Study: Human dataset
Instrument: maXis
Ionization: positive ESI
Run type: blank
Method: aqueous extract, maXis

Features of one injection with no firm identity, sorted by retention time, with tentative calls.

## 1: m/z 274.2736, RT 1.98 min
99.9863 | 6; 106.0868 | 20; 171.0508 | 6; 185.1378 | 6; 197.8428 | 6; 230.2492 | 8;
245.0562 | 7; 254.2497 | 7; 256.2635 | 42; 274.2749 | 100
The ion is C16H36NO2+.

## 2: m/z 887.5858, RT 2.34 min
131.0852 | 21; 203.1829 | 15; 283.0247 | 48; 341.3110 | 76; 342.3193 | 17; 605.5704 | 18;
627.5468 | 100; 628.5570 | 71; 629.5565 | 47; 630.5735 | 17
Low-mass fragments fit 131.0852 C10H11+.

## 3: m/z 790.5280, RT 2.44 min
184.0669 | 32; 265.2420 | 6; 267.2594 | 7; 339.2771 | 7; 341.2898 | 10; 352.2734 | 9;
603.5165 | 8 C35H71O7+; 605.5265 | 100 C35H74O5P+; 606.5267 | 37 C34H72NO7+; 607.5349 | 15
Likely formula C41H76NO11P ([M+H]+, ion C41H77NO11P+). Estimated probability 0.73.

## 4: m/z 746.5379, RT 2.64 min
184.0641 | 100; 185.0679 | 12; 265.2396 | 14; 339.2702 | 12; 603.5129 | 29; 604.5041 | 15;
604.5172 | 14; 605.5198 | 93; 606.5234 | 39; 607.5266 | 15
Mass differences fit C2H8NO4P to 605.5198.

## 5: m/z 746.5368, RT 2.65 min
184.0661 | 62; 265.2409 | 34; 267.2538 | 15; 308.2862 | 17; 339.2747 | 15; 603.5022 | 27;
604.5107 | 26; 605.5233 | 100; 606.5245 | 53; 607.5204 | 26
Unassigned.

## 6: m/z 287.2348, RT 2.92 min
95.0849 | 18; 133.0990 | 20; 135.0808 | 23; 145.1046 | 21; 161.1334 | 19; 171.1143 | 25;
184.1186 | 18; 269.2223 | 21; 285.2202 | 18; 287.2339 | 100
The ion is C20H31O+.

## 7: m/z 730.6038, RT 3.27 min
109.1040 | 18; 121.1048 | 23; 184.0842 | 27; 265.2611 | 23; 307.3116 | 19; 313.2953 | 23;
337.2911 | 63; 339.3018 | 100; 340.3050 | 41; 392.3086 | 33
No confident match or formula.

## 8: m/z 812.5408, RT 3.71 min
111.1143 | 9; 151.1516 | 10; 184.0722 | 100 C5H15NO4P+; 185.0736 | 17; 207.9987 | 29 C5H7NO6P+; 551.4993 | 17 C35H67O4+;
552.5114 | 9 C38H66NO+; 627.5292 | 12; 629.5484 | 31 C41H73O4+; 630.5479 | 16
Probably PS 38:4, C44H78NO10P, as [M+H]+. Estimated probability 0.72.
